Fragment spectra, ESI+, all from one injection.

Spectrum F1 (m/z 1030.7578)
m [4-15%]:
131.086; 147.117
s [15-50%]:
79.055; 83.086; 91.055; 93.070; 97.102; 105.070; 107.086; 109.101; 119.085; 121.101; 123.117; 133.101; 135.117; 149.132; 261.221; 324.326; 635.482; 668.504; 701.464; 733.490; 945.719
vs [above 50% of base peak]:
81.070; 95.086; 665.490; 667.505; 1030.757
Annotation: Small ions: 133.101 C10H13+, 131.086 C10H11+, 123.117 C9H15+, 121.101 C9H13+, 119.085 C9H11+, 109.101 C8H13+, 107.086 C8H11+, 105.070 C8H9+, 97.102 C7H13+, 95.086 C7H11+, 93.070 C7H9+, 91.055 C7H7+, 83.086 C6H11+, 81.070 C6H9+, 79.055 C6H7+. Retention time: 1020 s.

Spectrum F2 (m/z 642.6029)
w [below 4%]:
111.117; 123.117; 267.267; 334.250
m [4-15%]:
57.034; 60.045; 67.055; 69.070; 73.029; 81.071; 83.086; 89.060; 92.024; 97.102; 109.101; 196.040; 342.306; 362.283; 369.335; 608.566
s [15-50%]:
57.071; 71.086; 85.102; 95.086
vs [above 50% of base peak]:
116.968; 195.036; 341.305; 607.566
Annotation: Ion formula C39H80NO5+; adduct and structure open. Retention time: 1021 s.

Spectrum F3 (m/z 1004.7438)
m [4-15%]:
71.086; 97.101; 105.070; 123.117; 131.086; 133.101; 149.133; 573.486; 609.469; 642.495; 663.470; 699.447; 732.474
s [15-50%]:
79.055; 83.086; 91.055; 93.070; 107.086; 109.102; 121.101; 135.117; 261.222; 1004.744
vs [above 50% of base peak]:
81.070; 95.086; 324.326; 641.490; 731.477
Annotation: Small ions: 149.133 C11H17+, 135.117 C10H15+, 133.101 C10H13+, 131.086 C10H11+, 123.117 C9H15+, 121.101 C9H13+, 109.102 C8H13+, 107.086 C8H11+, 105.070 C8H9+, 97.101 C7H13+, 95.086 C7H11+, 93.070 C7H9+, 91.055 C7H7+, 83.086 C6H11+, 81.070 C6H9+, 79.055 C6H7+, 71.086 C5H11+. Retention time: 1022 s.

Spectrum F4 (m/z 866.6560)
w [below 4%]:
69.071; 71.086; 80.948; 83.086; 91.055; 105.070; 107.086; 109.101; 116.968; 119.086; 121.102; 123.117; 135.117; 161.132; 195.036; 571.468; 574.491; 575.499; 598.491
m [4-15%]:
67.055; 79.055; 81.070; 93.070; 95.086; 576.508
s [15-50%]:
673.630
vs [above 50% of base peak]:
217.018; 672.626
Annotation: Small ions: 95.086 C7H11+, 93.070 C7H9+, 81.070 C6H9+, 67.055 C5H7+. Retention time: 1027 s.

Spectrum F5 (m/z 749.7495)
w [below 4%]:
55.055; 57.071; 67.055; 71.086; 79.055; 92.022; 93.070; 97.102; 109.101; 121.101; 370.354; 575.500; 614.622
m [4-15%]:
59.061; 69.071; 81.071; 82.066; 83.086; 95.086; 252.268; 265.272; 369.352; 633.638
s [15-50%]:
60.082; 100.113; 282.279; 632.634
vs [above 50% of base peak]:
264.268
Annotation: Tentative composition C48H97N2O3+. Retention time: 1028 s.

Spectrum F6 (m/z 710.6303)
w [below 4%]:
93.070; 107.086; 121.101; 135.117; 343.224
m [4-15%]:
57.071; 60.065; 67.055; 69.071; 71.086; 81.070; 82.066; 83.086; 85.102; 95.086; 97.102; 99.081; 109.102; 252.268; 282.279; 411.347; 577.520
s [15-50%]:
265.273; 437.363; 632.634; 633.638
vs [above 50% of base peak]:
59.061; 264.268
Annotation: Ion formula C43H84NO6+; adduct and structure open. Retention time: 1028 s.

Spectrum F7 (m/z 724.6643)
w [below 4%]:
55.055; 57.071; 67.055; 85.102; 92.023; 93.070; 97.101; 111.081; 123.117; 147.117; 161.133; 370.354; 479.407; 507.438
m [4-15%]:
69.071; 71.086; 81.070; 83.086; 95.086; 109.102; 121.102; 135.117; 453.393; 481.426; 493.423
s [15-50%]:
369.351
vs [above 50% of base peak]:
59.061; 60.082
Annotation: Small ions: 109.102 C8H13+, 95.086 C7H11+, 83.086 C6H11+, 81.070 C6H9+, 71.086 C5H11+. Retention time: 1033 s.

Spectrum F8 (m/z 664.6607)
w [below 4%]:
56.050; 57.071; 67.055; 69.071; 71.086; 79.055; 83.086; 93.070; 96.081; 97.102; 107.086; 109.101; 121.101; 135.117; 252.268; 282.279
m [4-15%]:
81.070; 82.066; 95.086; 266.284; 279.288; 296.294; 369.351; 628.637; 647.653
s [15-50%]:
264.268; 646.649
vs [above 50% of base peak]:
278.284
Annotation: Ion formula C43H86NO3+; adduct and structure open. Retention time: 1034 s.

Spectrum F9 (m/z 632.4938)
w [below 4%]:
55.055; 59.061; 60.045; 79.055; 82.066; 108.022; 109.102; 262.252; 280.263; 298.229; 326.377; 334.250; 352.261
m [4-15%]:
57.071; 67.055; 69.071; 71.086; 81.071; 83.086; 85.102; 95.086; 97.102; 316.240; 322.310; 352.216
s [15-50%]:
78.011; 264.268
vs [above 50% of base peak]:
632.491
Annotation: Small ions: 109.102 C8H13+, 97.102 C7H13+, 95.086 C7H11+, 85.102 C6H13+, 83.086 C6H11+, 82.066 C5H8N+, 81.071 C6H9+, 79.055 C6H7+, 71.086 C5H11+, 69.071 C5H9+, 67.055 C5H7+, 60.045 C2H6NO+. Retention time: 1035 s.

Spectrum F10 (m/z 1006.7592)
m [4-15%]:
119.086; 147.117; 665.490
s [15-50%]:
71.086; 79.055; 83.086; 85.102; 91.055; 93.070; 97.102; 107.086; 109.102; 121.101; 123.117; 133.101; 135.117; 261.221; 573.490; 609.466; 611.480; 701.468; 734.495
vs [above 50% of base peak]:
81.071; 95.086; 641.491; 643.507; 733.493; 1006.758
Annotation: Small ions: 147.117 C11H15+, 135.117 C10H15+, 123.117 C9H15+, 121.101 C9H13+, 119.086 C9H11+, 109.102 C8H13+, 107.086 C8H11+, 97.102 C7H13+, 95.086 C7H11+, 93.070 C7H9+, 91.055 C7H7+, 85.102 C6H13+, 83.086 C6H11+, 81.071 C6H9+, 79.055 C6H7+, 71.086 C5H11+. Retention time: 1037 s.

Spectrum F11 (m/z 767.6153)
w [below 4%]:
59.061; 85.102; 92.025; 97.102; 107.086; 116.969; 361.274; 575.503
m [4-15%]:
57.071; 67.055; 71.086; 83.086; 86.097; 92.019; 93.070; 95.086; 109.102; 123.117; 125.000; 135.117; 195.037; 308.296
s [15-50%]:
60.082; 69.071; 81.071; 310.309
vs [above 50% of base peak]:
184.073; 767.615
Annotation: Small ions: 135.117 C10H15+, 123.117 C9H15+, 109.102 C8H13+, 97.102 C7H13+, 95.086 C7H11+, 93.070 C7H9+, 92.025 C4H2N3+, 86.097 C5H12N+, 85.102 C6H13+, 83.086 C6H11+, 81.071 C6H9+, 71.086 C5H11+, 67.055 C5H7+. Retention time: 1038 s.

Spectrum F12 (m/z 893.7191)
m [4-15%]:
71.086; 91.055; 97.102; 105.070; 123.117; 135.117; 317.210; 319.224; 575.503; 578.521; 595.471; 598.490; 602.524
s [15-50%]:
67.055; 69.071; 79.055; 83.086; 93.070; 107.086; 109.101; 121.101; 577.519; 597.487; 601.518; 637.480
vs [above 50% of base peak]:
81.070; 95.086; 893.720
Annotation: C55H98NaO7+; most likely C55H98O7 as [M+Na]+. No structure assigned. Estimated probability 0.73. Retention time: 1039 s.
Annotated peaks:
  67.055 C5H7+
  69.071 C5H9+
  71.086 C5H11+
  79.055 C6H7+
  81.070 C6H9+
  83.086 C6H11+
  91.055 C7H7+
  93.070 C7H9+
  95.086 C7H11+
  97.102 C7H13+
  105.070 C8H9+
  107.086 C8H11+
  109.101 C8H13+
  121.101 C9H13+
  123.117 C9H15+
  135.117 C10H15+
  317.210 C18H30NaO3+
  575.503 C35H68NaO4+
  577.519 C35H70NaO4+
  595.471 C37H64NaO4+
  597.487 C37H66NaO4+
  601.518 C37H70NaO4+
  893.720 C55H98NaO7+ (precursor)

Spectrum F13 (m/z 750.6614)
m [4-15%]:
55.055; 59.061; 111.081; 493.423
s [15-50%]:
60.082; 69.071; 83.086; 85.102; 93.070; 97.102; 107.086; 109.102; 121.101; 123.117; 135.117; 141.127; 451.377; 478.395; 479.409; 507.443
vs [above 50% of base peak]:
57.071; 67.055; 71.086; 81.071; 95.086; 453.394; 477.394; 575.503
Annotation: Ion formula C46H88NO6+; adduct and structure open. Class: Glycerolipids. Estimated probability 0.98. Retention time: 1039 s.
Annotated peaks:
  55.055 C4H7+
  57.071 C4H9+
  67.055 C5H7+
  69.071 C5H9+
  71.086 C5H11+
  81.071 C6H9+
  83.086 C6H11+
  85.102 C6H13+
  93.070 C7H9+
  95.086 C7H11+
  97.102 C7H13+
  107.086 C8H11+
  109.102 C8H13+
  111.081 C7H11O+
  121.101 C9H13+
  123.117 C9H15+
  135.117 C10H15+
  141.127 C9H17O+
  507.443 C32H59O4+

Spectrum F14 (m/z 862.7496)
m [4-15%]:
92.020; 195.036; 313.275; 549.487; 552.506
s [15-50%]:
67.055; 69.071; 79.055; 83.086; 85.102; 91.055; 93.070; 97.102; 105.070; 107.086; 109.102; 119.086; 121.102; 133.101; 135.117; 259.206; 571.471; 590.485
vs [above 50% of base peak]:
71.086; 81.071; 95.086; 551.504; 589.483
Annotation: Tentative composition C53H100NO7+. Retention time: 1041 s.
Annotated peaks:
  67.055 C5H7+
  69.071 C5H9+
  71.086 C5H11+
  79.055 C6H7+
  81.071 C6H9+
  83.086 C6H11+
  85.102 C6H13+
  91.055 C7H7+
  93.070 C7H9+
  95.086 C7H11+
  97.102 C7H13+
  105.070 C8H9+
  107.086 C8H11+
  109.102 C8H13+
  119.086 C9H11+
  121.102 C9H13+
  133.101 C10H13+
  135.117 C10H15+
  259.206 C18H27O+
  313.275 C19H37O3+
  551.504 C35H67O4+
  589.483 C37H65O5+

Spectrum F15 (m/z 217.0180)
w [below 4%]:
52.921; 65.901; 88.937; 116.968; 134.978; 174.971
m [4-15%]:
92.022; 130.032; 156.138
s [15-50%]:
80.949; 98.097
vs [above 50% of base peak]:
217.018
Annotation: Likely inorganic or metal-containing ion. A better scan would help confirm this. Estimated probability 0.78. Retention time: 1041 s.

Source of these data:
Sample origin: Homo sapiens
MS platform: Q-Exactive MS
Study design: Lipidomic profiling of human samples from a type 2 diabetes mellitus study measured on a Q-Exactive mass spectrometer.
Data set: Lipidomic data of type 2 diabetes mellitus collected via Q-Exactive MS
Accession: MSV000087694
